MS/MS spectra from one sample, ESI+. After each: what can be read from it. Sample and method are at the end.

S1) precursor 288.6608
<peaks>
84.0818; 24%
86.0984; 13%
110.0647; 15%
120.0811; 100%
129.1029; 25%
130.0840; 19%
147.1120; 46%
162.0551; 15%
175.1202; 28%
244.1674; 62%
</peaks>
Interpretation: Fragments with one fitting formula: 84.0818 C5H10N+. Commonly read as 84.0818 (lysine or pipecolate immonium), though other structures fit. Eluted at 2.6 min.

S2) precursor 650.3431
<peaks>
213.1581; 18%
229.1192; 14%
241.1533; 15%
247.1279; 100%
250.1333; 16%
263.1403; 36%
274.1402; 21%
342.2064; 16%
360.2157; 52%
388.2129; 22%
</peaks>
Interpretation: Best ion formula, uncertain: C31H48N5O10+. A better scan would help confirm this. (p = 0.72). Eluted at 3.8 min.

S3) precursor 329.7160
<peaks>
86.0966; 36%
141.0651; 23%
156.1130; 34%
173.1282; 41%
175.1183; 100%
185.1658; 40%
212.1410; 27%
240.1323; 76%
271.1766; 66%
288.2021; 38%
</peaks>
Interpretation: Fragments with one fitting formula: 86.0966 C5H12N+. Commonly read as 86.0966 (leucine or isoleucine immonium), though other structures fit. Eluted at 3.2 min.

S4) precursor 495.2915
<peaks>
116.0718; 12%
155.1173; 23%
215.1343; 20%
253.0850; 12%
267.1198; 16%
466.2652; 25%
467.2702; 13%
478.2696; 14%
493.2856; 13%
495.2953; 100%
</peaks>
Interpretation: Likely formula C28H38N4O4 ([M+H]+, ion C28H39N4O4+). A better scan would help confirm this. (p = 0.84). Eluted at 3.4 min.

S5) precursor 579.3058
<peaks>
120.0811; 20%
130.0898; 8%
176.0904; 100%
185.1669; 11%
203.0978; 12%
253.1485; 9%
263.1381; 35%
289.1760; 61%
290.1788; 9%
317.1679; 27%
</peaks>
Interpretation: Fragments with one fitting formula: 120.0811 C8H10N+. Commonly read as 120.0811 (phenylalanine immonium), though other structures fit. Eluted at 3.7 min.

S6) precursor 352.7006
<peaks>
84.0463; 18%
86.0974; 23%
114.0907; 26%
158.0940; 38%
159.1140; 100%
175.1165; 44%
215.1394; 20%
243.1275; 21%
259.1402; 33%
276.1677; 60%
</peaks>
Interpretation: Fragments with one fitting formula: 86.0974 C5H12N+. Commonly read as 86.0974 (leucine or isoleucine immonium), though other structures fit. Eluted at 2.9 min.

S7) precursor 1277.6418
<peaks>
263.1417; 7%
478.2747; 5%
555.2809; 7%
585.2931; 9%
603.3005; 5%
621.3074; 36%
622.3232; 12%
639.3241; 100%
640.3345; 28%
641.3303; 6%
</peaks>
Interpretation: Best ion formula, uncertain: C60H93N8O22+. Another ion of the same compound would help confirm this. Some main peaks are unassigned, so the spectrum may be mixed. Eluted at 3.7 min.

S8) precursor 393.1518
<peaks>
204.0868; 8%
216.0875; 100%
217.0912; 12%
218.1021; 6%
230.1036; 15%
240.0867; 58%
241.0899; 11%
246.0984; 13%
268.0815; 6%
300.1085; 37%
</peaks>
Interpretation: Tentatively COC(=O)NC(C(=O)OC)C(O)Cc1c(C)nc2n(C)c3nc[nH]c3c(=O)n12 (C16H20N6O6, [M+H]+). (p = 0.64). Eluted at 3.1 min.
Candidates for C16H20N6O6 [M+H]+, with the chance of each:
COC(=O)NC(C(=O)OC)C(O)Cc1c(C)nc2n(C)c3nc[nH]c3c(=O)n12: 64%
COC(=O)NC(CC(O)c1c(C)nc2n(C)c3nc[nH]c3c(=O)n12)C(=O)OC (in silico): 3%
other: 33%

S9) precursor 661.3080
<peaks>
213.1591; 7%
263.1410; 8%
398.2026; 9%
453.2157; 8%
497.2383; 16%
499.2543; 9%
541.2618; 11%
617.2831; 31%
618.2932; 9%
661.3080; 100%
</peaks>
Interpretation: Mass differences fit C6H10O5 to 499.2543. Eluted at 3.6 min.

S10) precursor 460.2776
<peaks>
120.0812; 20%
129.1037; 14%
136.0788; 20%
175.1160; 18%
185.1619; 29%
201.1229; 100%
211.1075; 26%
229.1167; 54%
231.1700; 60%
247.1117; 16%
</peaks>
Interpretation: Fragments with one fitting formula: 129.1037 C6H13N2O+, 120.0812 C8H10N+. Commonly read as 120.0812 (phenylalanine immonium), though other structures fit. Eluted at 3.4 min.

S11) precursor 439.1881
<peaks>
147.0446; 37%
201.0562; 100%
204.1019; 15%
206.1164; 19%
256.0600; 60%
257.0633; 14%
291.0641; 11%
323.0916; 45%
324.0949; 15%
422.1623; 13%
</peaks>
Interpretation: Fragments: 323.0916 C19H15O5+, 256.0600 C14H10NO4+, 206.1164 C12H16NO2+, 204.1019 C12H14NO2+, 201.0562 C12H9O3+, 147.0446 C9H7O2+. Likely formula C24H26N2O6 ([M+H]+, ion C24H27N2O6+). (p = 0.73). Eluted at 3.7 min.

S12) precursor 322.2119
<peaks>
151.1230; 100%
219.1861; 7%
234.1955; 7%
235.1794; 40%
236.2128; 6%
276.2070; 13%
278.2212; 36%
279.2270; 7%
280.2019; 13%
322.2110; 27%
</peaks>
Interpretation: Tentative formulas, best first: C17H28N3O3+, score 0.64. The first would be C17H27N3O3 as [M+H]+. Assuming C17H28N3O3+: main product ions: 278.2212 C16H28N3O+, 276.2070 C16H26N3O+, 235.1794 C14H23N2O+, 151.1230 C9H15N2+. Mass differences fit C2H2O to 280.2019, CH2O2 to 276.2070. Eluted at 2.8 min.

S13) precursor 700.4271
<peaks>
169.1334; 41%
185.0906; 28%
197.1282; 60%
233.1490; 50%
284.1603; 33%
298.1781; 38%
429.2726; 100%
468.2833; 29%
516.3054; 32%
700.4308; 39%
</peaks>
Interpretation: Tentative formulas, best first: C42H58N3O6+, score 0.13. Eluted at 3.8 min.

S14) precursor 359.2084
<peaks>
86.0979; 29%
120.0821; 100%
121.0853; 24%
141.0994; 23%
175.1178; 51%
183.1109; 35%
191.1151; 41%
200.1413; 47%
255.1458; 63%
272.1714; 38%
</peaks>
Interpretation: Fragments with one fitting formula: 86.0979 C5H12N+. Eluted at 3.4 min.

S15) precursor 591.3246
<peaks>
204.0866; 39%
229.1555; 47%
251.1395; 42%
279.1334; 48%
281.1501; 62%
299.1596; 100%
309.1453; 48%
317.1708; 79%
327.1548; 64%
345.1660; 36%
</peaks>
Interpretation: Peaks explained: 327.1548 C15H23N2O6+, 317.1708 C14H25N2O6+, 299.1596 C14H23N2O5+, 281.1501 C14H21N2O4+, 279.1334 C14H19N2O4+, 229.1555 C11H21N2O3+. Likely formula C26H46N4O11 ([M+H]+, ion C26H47N4O11+). (p = 0.75). Eluted at 3.5 min.

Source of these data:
Source: Mus musculus
Instrument: maXis
Preparation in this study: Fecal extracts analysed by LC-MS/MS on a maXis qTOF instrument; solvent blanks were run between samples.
Time: before antibiotics
Treatment: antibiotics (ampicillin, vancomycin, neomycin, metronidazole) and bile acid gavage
Method: maXis qTOF, LC-MS/MS
Material: feces
Project: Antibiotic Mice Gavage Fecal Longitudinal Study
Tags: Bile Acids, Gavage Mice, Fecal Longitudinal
